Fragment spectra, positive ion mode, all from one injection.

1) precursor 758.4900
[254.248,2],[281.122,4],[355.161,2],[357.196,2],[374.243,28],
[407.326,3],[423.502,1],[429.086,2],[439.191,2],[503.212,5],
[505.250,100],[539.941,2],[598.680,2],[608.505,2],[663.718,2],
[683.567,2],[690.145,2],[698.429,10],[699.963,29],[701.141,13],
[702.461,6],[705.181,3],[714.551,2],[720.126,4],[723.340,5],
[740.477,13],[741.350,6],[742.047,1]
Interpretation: Formula candidates: C49H64N3O4+ 0.41. RT = 10.5 min

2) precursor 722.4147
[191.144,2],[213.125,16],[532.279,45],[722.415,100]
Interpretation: Tentatively Antioxidant TH-1790, Cc1cc(C(C)(C)C)c(O)c(C)c1Cn1c(=O)n(Cc2c(C)cc(C(C)(C)C)c(O)c2C)c(=O)n(Cc2c(C)cc(C(C)(C)C)c(O)c2C)c1=O (C42H57N3O6, [M+Na]+). Likely class: Benzene and substituted derivatives. RT = 10.5 min.
Chance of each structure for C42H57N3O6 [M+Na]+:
- 57% Antioxidant TH-1790, Cc1cc(C(C)(C)C)c(O)c(C)c1Cn1c(=O)n(Cc2c(C)cc(C(C)(C)C)c(O)c2C)c(=O)n(Cc2c(C)cc(C(C)(C)C)c(O)c2C)c1=O
- 4% CCc1cc(Cn2c(=O)n(Cc3cc(CC)c(O)c(C(C)(C)C)c3)c(=O)n(Cc3cc(CC)c(O)c(C(C)(C)C)c3)c2=O)cc(C(C)(C)C)c1O
- 4% CC(C)c1cc(Cn2c(=O)n(Cc3cc(C(C)C)c(O)c(C(C)C)c3)c(=O)n(Cc3cc(C(C)C)c(O)c(C(C)C)c3)c2=O)cc(C(C)C)c1O
- 35% other
Peaks:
- 722.415: C42H57N3NaO6+ precursor
- 213.125: C13H18NaO+
- 191.144: C13H19O+

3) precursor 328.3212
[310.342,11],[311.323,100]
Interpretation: Ion formula C20H42NO2+; adduct and structure open. Much of the strong signal is not assigned to this ion. RT = 10.7 min

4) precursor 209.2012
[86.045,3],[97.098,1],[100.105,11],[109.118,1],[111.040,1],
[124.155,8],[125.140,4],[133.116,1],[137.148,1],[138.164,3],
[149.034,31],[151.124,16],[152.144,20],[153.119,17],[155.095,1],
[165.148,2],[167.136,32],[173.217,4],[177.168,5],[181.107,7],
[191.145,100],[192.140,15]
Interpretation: Reads as siloxane background ion. This scan alone may not settle the call. RT = 10.8 min

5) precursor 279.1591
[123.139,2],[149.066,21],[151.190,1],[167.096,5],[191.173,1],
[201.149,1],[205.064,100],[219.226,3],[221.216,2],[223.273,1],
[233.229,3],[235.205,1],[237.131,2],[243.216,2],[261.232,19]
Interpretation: Ion formula C16H23O4+; adduct and structure open. This scan alone may not settle the call. Much of the strong signal is not assigned to this ion. RT = 10.9 min

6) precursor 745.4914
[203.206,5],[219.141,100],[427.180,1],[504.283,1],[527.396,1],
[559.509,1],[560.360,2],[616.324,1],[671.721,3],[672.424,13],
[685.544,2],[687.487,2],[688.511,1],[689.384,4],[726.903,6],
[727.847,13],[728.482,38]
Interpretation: Tentative composition C44H65N4O6+. This ion alone may not settle the call. Much of the strong signal is not assigned to this ion. RT = 11.0 min

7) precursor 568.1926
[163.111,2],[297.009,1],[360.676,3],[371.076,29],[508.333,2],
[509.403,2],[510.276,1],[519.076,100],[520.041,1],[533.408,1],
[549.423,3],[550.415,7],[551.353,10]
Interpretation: Reads as siloxane background ion. This scan alone may not settle the call. RT = 11.1 min

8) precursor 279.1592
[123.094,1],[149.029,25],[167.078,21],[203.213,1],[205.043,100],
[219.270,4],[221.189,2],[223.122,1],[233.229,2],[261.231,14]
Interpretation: Ion formula C16H23O4+; adduct and structure open. This scan alone may not settle the call. Much of the strong signal is not assigned to this ion. RT = 11.2 min

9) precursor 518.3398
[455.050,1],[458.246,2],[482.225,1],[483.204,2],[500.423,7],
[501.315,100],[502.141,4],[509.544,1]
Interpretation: Tentative composition C30H49NO4P+. This ion alone may not settle the call. RT = 11.4 min.
Peaks:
- 501.315: C30H46O4P+ (loss of NH3)

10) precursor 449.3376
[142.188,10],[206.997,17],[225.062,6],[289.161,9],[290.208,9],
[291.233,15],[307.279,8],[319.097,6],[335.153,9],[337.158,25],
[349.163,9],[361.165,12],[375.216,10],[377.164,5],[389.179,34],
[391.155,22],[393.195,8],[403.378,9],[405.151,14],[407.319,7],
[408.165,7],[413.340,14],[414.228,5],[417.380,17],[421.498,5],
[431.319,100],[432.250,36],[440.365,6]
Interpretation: Tentative composition C26H45N2O4+. This scan alone may not settle the call. Much of the strong signal is not assigned to this ion. RT = 11.4 min

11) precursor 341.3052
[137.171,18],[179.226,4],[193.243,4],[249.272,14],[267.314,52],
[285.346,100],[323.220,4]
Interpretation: Ion formula C21H41O3+; adduct and structure open. This scan alone may not settle the call. RT = 11.6 min

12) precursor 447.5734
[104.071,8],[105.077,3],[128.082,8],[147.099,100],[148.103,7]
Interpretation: Small ions: 128.082 C5H10N3O+, 104.071 C4H10NO2+. RT = 11.6 min

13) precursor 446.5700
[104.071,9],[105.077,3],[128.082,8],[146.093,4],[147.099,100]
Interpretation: Small ions: 128.082 C5H10N3O+, 104.071 C4H10NO2+. RT = 11.7 min

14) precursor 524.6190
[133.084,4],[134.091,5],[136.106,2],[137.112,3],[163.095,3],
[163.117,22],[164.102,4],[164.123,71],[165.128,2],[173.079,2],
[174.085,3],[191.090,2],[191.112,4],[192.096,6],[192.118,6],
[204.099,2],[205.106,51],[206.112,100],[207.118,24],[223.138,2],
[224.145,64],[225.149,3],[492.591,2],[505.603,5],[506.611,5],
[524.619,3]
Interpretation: Reads as inorganic or metal-containing ion. This scan alone may not settle the call. RT = 11.7 min

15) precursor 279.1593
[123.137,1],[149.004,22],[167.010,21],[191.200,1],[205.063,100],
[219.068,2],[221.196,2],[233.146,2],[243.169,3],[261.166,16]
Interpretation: Ion formula C16H23O4+; adduct and structure open. This scan alone may not settle the call. Much of the strong signal is not assigned to this ion. RT = 11.8 min

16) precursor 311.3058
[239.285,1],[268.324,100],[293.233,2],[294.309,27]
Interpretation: Tentative composition C19H39N2O+. This scan alone may not settle the call. Much of the strong signal is not assigned to this ion. RT = 11.8 min

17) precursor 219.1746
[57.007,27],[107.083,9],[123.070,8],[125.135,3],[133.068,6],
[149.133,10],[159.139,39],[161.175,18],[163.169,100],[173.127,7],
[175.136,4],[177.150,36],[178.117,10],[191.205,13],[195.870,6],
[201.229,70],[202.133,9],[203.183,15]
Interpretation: Ion formula C15H23O+; adduct and structure open. This scan alone may not settle the call. RT = 12.4 min

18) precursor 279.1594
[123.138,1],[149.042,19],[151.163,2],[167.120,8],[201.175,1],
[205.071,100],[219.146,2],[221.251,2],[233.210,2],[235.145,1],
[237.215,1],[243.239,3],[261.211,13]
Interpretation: Ion formula C16H23O4+; adduct and structure open. This scan alone may not settle the call. Much of the strong signal is not assigned to this ion. RT = 12.5 min

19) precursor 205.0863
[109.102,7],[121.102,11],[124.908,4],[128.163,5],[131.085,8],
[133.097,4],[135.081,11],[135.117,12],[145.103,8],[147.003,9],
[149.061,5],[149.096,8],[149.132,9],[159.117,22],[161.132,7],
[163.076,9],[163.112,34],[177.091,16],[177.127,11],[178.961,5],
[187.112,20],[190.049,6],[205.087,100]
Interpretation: Tentative composition C12H13O3+. This scan alone may not settle the call. RT = 12.8 min

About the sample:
Organism or sample type: Homo sapiens
Mass spectrometer: LTQ Velos ETD
Method: lipidomics LC-MS/MS positive mode
Clinical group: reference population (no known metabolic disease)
Material: cerebrospinal fluid
Title: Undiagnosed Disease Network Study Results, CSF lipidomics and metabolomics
